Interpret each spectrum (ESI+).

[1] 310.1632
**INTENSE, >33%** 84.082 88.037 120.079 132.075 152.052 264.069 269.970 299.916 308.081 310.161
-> Ion formula probably C16H24NO5+. A better scan would help confirm this. Some main peaks are unassigned, so the spectrum may be mixed. Retention 3.7 min.

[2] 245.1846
**INTENSE, >33%** 86.095 [C5H12N+ loss of C7H13NO3] 245.185 [C12H25N2O3+ precursor]
**FAINT, <8%** 85.028 [C4H5O2+ loss of C8H20N2O] 87.100 98.974 132.100 [C6H14NO2+ loss of C6H11NO] 183.791 205.039 226.216
-> Ion C12H25N2O3+, likely [M+H]+ of C12H24N2O3; structure open. Class: Carboxylic acids and derivatives. A better scan would help confirm this. Confidence 0.84. Retention 3.7 min.
Ranked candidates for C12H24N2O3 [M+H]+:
  Leucylleucine, CC(C)CC(N)C(=O)NC(CC(C)C)C(=O)O: 0.07
  H-Leu-Ile-OH, CCC(C)C(NC(=O)C(N)CC(C)C)C(=O)O: 0.05
  not listed: 0.88

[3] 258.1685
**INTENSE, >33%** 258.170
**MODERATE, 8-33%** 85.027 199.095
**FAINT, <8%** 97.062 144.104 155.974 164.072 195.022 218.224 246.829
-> Ion formula probably C13H24NO4+. Retention 3.8 min.

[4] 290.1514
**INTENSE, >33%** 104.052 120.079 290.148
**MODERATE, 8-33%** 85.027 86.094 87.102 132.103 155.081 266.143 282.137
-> No annotation. Retention 3.8 min.

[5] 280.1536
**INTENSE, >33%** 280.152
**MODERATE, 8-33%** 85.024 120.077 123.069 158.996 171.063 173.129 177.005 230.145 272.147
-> Ion formula probably C13H23NNaO4+. This ion alone may not settle the call. Retention 3.8 min.

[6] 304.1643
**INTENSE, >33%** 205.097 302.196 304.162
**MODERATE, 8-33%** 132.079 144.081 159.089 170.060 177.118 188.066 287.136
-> Ion formula probably C16H22N3O3+. Retention 3.8 min.

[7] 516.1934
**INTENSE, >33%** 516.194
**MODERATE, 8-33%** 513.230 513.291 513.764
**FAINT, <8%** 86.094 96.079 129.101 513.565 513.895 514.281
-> No confident match or formula. Retention 3.9 min.

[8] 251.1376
**INTENSE, >33%** 120.079 [C8H10N+ loss of C5H9NO3] 251.141
**MODERATE, 8-33%** 86.097 121.088 [C8H11N+•] 201.119 234.143 243.085
**FAINT, <8%** 132.104 229.063 237.159
-> Ion formula probably C13H19N2O3+. Confidence 0.53. Retention 3.9 min.

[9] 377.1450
**INTENSE, >33%** 377.144 [C17H21N4O6+ precursor]
**MODERATE, 8-33%** 243.087
**FAINT, <8%** 86.096 [C5H12N+] 172.089 198.064 [C11H8N3O+ loss of C6H13NO5] 200.081 [C11H10N3O+ loss of C6H11NO5] 216.074 [C11H10N3O2+ loss of C6H11NO4] 244.089 359.136 375.118
-> Tentatively Riboflavin, Cc1cc2nc3c(=O)[nH]c(=O)nc-3n(CC(O)C(O)C(O)CO)c2cc1C (C17H20N4O6, [M+H]+). Class: Pteridines and derivatives. Confidence 0.57. Retention 3.9 min.
Ranked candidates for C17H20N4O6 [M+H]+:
  Riboflavin, Cc1cc2nc3c(=O)[nH]c(=O)nc-3n(CC(O)C(O)C(O)CO)c2cc1C: 0.57
  not listed: 0.43

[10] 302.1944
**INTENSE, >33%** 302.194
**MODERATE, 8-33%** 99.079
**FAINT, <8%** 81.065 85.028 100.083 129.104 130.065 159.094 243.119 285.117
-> Ion formula probably C15H28NO5+. Retention 3.9 min.

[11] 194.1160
**INTENSE, >33%** 120.080 [C8H10N+ loss of C3H6O2] 194.116 [C11H16NO2+ precursor]
**MODERATE, 8-33%** 121.084 135.043 [C8H7O2+ loss of C3H9N]
**FAINT, <8%** 121.051 149.085 155.068 167.033 171.988 177.098
-> Ion C11H16NO2+, likely [M+H]+ of C11H15NO2; structure open. A better scan would help confirm this. Confidence 0.90. Retention 3.9 min.

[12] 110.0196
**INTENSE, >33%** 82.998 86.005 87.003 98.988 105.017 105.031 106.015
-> Probably not a sample metabolite as such: magnesium adduct ion, MgC2H7O2Na+. A better scan would help confirm this. Confidence 0.77. Retention 3.9 min.

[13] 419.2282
**INTENSE, >33%** 272.156 419.227 [C21H31N4O5+ precursor]
**MODERATE, 8-33%** 86.095 [C5H12N+] 102.052 120.079 [C8H10N+] 169.133 [C9H17N2O+] 197.127 [C10H17N2O2+] 217.132 [C13H17N2O+] 245.125 417.215
-> Ion formula probably C21H31N4O5+. Confidence 0.57. Retention 4.0 min.

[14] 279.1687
**INTENSE, >33%** 86.095 [C5H12N+ loss of C10H11NO3] 279.168 [C15H23N2O3+ precursor]
**MODERATE, 8-33%** 120.082 139.110 [C9H15O+ loss of C6H8N2O2] 166.081 209.166 260.031
**FAINT, <8%** 159.084 255.054 277.015
-> Ion C15H23N2O3+, likely [M+H]+ of C15H22N2O3; structure open. Class: Carboxylic acids and derivatives. Confidence 0.83. Retention 4.0 min.
Ranked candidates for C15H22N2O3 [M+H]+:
  H-Leu-Phe-OH, CC(C)CC(N)C(=O)NC(Cc1ccccc1)C(=O)O: 0.14
  H-Ile-Phe, CCC(C)C(N)C(=O)NC(Cc1ccccc1)C(=O)O: 0.10
  not listed: 0.76

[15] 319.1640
**INTENSE, >33%** 319.163 [C17H23N2O4+ precursor]
**MODERATE, 8-33%** 85.028 [C4H5O2+] 130.064 [C9H8N+ loss of C8H15NO4]
**FAINT, <8%** 131.068 144.104 176.070 [C10H10NO2+ loss of C7H13NO2] 214.078 244.165 248.122 260.095
-> Tentatively C[N+](C)(C)CC(CC(=O)[O-])OC(=O)Cc1c[nH]c2ccccc12 (C17H22N2O4, [M+H]+). Class: Indoles and derivatives. Confidence 0.61. Retention 4.0 min.
Ranked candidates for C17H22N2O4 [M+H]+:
  C[N+](C)(C)CC(CC(=O)[O-])OC(=O)Cc1c[nH]c2ccccc12: 0.61
  not listed: 0.39

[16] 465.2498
**INTENSE, >33%** 244.165 [C11H22N3O3+] 379.227 465.251 [C26H33N4O4+ precursor]
**MODERATE, 8-33%** 129.101 [C6H13N2O+] 145.059 [C5H9N2O3+] 147.110 173.052 187.107 [C8H15N2O3+] 244.130 444.275
-> Ion formula probably C26H33N4O4+. This spectrum alone may not be enough to confirm it. Confidence 0.57. Retention 4.0 min.
Ranked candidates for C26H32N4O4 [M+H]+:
  CCC(C)C(NC(=O)C(N)Cc1ccccc1)C(=O)NC(Cc1c[nH]c2ccccc12)C(=O)O: 0.22
  not listed: 0.78

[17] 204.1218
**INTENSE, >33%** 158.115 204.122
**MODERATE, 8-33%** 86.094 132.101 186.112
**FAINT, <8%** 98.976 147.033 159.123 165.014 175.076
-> The ion is C9H18NO4+. A better scan would help confirm this. Retention 4.1 min.

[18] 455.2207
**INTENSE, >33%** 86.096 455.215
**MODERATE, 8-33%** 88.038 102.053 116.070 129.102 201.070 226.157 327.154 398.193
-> Small ions: 116.070 C5H10NO2+, 88.038 C3H6NO2+, 86.096 C5H12N+. Retention 4.1 min.

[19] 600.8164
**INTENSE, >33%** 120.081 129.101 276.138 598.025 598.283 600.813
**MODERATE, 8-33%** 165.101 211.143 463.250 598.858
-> Small ions: 120.081 C8H10N+. Retention 4.1 min.

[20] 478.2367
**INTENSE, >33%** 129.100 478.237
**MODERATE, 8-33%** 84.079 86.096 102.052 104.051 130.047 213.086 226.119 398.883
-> Small ions: 86.096 C5H12N+, 84.079 C5H10N+. Retention 4.1 min.

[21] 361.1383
**INTENSE, >33%** 273.122 [C15H17N2O3+ loss of C3H4O3] 361.135 [C18H21N2O6+ precursor]
**MODERATE, 8-33%** 199.086 [C12H11N2O+ loss of C6H10O5] 199.121 [C13H15N2+ loss of C5H6O6] 201.121 213.100 [C13H13N2O+ loss of C5H8O5] 227.123 255.115 283.106 [C16H15N2O3+ loss of C2H6O3] 301.117 [C16H17N2O4+ loss of C2H4O2]
-> Ion C18H21N2O6+, likely [M+H]+ of C18H20N2O6; structure open. Confidence 0.70. Retention 4.2 min.

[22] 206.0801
**INTENSE, >33%** 130.065 [C9H8N+ indolylmethyl (quinolinium)] 188.070 [C11H10NO2+ loss of H2O] 206.080 [C11H12NO3+ precursor]
**MODERATE, 8-33%** 118.066 144.077 146.057 160.075 [C10H10NO+ loss of CH2O2] 161.079 165.011 189.069
-> [M+H]+ of C11H11NO3, probably Indolelactic acid, O=C(O)C(O)Cc1c[nH]c2ccccc12. Class: Indoles and derivatives. A better scan would help confirm this. Confidence 0.83. Retention 4.3 min.
Ranked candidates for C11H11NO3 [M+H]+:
  Indolelactic acid, O=C(O)C(O)Cc1c[nH]c2ccccc12: 0.83
  not listed: 0.17

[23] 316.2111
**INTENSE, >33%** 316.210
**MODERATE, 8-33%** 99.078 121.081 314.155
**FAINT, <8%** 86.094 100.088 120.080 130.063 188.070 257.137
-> Ion formula probably C16H30NO5+. A better scan would help confirm this. Retention 4.3 min.

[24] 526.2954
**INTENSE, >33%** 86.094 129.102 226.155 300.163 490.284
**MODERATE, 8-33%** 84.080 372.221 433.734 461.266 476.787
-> Ion formula probably C27H45NO7P+. A better scan would help confirm this. Retention 4.3 min.

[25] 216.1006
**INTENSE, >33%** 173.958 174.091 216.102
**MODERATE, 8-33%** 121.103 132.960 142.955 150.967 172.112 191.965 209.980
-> The ion is C13H14NO2+. A better scan would help confirm this. Some main peaks are unassigned, so the spectrum may be mixed. Retention 4.3 min.

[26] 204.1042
**INTENSE, >33%** 204.104 [C9H18NO2S+ precursor]
**MODERATE, 8-33%** 100.110 [C6H14N+ loss of C3H4O2S] 158.098 [C8H16NS+ loss of CH2O2] 187.078 [C9H15O2S+ loss of NH3]
**FAINT, <8%** 81.068 84.078 86.988 [C3H3OS+ loss of C6H15NO] 112.110 162.970 170.995
-> Ion C9H18NO2S+, likely [M+H]+ of C9H17NO2S; structure open. A better scan would help confirm this. Confidence 0.76. Retention 4.3 min.

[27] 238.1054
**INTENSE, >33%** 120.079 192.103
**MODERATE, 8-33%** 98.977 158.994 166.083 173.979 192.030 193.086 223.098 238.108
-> [M+H]+ of C12H15NO4; a weak lead is N-lactoyl-phenylalanine, CC(O)C(=O)NC(Cc1ccccc1)C(=O)O or something close to it. Retention 4.3 min.

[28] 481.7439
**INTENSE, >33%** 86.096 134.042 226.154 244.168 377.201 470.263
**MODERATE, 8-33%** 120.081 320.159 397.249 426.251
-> Small ions: 120.081 C8H10N+, 86.096 C5H12N+. Retention 4.3 min.

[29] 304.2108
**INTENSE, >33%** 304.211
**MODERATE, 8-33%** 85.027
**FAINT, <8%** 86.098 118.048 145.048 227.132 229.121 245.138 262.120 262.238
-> The ion is C15H30NO5+. A better scan would help confirm this. Retention 4.4 min.

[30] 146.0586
**INTENSE, >33%** 118.064 [C8H8N+ loss of CO] 146.060 [C9H8NO+ precursor]
**MODERATE, 8-33%** 133.000
**FAINT, <8%** 102.030 117.055 119.963 123.000 126.041
-> Ion formula probably C9H8NO+. A better scan would help confirm this. Confidence 0.86. Retention 4.4 min.

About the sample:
Sample origin: Mus musculus
Instrument: maXis
Study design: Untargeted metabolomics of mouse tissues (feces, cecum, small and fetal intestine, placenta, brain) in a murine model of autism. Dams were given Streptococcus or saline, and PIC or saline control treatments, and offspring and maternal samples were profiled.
Data set: CalTech murine model autism study
Keywords: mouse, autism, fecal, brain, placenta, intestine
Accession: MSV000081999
